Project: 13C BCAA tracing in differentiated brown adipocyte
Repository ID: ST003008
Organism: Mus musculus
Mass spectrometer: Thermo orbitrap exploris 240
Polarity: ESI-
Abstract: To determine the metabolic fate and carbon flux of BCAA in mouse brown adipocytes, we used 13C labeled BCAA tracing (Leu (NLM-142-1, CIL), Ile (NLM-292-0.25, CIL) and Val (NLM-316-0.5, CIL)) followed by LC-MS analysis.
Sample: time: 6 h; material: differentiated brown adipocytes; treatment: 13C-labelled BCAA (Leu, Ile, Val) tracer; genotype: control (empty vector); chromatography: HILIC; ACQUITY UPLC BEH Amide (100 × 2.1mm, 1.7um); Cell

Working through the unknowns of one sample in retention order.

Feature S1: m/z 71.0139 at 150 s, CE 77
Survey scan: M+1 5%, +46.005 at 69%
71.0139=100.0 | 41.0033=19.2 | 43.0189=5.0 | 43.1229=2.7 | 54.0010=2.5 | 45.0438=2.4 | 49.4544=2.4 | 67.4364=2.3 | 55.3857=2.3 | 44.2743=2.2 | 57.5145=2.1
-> Ion formula C3H3O2-; adduct and structure open. May be an in-source fragment.
Assigned peaks: 41.0033 = C2HO- (loss of CH2O); 43.0189 = C2H3O- (loss of CO); 71.0139 = C3H3O2- (precursor)

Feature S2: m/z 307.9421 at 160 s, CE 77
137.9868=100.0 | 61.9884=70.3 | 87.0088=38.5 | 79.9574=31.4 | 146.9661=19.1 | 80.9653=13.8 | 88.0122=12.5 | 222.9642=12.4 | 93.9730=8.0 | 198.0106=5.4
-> Probably not a sample metabolite as such: salt cluster ion, C2H4N3O10SNa2-.

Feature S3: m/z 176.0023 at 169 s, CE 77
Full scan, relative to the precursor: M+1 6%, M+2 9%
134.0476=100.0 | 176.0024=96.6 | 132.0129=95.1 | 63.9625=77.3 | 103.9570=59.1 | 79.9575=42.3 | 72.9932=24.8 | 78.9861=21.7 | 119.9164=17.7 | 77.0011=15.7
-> Ion C5H6NO4S-, likely [M-H]- of C5H7NO4S; structure open.
Chance of each structure for C5H7NO4S [M-H]-: 2-(1-cyanoethylsulfonyl)acetic acid, CC(C#N)S(=O)(=O)CC(=O)O 0.43; 2-(2-cyanoethylsulfonyl)acetic acid, N#CCCS(=O)(=O)CC(=O)O 0.13; 4-methyl-1,1-dioxo-1,4-thiazinane-3,5-dione, CN1C(=O)CS(=O)(=O)CC1=O 0.08; Tidiacic, O=C(O)C1CSC(C(=O)O)N1 0.03; something else 0.33
Assigned peaks: 72.9932 = C2HO3- (loss of C3H5NOS); 78.9861 = CH3O2S- (loss of C4H3NO2); 132.0129 = C4H6NO2S- (loss of CO2); 176.0024 = C5H6NO4S- (precursor)

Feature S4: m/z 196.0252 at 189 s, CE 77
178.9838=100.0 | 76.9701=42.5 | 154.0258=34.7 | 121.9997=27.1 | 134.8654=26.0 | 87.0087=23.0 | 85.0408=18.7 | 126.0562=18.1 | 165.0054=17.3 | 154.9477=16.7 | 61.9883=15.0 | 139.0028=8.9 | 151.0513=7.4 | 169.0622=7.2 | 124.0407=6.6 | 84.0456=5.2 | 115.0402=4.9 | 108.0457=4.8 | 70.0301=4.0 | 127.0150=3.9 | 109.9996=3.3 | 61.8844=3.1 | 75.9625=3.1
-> By mass alone: 124.0407 C6H6NO2-, 87.0087 C3H3O3-. The spectrum may be mixed.

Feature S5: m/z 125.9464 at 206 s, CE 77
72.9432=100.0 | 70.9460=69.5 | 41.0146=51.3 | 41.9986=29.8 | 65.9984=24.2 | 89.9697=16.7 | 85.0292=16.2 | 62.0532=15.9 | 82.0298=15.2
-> Losses from the precursor: HCl to 89.9697.

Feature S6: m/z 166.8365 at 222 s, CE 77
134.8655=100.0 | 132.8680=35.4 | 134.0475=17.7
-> Likely inorganic or metal-containing ion.

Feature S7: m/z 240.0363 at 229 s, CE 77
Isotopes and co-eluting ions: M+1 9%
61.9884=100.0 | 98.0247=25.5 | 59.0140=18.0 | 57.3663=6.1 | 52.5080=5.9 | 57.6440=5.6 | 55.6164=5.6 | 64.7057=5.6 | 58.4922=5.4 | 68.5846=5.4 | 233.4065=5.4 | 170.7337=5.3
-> Best ion formula, uncertain: C6H10NO9-.
Assigned peaks: 59.0140 = C2H3O2- (loss of C4H7NO7); 98.0247 = C4H4NO2- (loss of C2H6O7)

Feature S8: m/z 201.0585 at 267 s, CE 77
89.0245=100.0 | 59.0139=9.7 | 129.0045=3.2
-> By mass alone: 89.0245 C3H5O3-, 59.0139 C2H3O2-. Often a marker: 89.0245 (lactate); isomers are possible. Tentative formulas, best first: C9H13O3S- 0.24. The spectrum may be mixed.

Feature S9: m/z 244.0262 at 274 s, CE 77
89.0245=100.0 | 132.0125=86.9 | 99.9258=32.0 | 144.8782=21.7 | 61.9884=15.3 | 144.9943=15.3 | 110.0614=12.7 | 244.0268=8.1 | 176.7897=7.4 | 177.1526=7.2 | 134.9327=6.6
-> By mass alone: 89.0245 C3H5O3-. Often a marker: 89.0245 (lactate); isomers are possible.

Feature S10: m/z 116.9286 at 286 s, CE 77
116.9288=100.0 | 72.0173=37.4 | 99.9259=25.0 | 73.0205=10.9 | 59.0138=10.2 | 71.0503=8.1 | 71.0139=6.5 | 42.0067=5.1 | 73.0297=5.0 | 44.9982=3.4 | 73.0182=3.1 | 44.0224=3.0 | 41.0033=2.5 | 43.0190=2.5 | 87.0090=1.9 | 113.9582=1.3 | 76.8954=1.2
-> Unassigned. The spectrum may be mixed.

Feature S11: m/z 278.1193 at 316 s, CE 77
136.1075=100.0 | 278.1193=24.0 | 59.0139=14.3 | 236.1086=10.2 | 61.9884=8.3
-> Losses from the precursor: C2H2O to 236.1086. By mass alone: 59.0139 C2H3O2-.

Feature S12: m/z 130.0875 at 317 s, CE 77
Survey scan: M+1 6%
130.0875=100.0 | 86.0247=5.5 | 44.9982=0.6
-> Ion formula C6H12NO2-; adduct and structure open. Class: Carboxylic acids and derivatives. May be an in-source fragment.
Assigned peaks: 44.9982 = CHO2- (loss of C5H11N); 86.0247 = C3H4NO2- (loss of C3H8); 130.0875 = C6H12NO2- (precursor)

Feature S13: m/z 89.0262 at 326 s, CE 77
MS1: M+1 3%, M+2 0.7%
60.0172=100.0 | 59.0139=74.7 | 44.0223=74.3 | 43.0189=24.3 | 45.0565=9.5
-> By mass alone: 59.0139 C2H3O2-, 43.0189 C2H3O-.

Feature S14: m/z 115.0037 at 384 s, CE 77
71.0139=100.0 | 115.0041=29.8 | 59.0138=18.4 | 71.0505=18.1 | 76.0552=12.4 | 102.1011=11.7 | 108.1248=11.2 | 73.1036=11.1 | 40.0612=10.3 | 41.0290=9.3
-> Ion formula C4H3O4-; adduct and structure open. A better scan would help confirm this. The spectrum may be mixed.
Assigned peaks: 59.0138 = C2H3O2- (loss of C2O2); 71.0139 = C3H3O2- (loss of CO2); 115.0041 = C4H3O4- (precursor)

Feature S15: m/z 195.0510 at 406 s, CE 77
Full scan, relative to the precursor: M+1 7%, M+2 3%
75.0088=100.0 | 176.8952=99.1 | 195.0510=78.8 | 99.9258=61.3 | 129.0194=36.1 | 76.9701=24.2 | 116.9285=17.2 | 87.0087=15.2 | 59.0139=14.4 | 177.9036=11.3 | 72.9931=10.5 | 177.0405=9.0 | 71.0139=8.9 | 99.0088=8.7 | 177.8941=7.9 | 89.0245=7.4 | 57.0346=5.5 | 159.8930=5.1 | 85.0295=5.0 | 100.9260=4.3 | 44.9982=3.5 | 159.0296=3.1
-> Likely Gluconic acid, O=C(O)C(O)C(O)C(O)C(O)CO or a close isomer (C6H12O7, [M-H]-).

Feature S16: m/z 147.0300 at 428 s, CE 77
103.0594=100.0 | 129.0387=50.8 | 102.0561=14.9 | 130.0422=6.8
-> Ion formula C5H7O5-; adduct and structure open. Much of the strong signal is not assigned to this ion. The spectrum may be mixed.
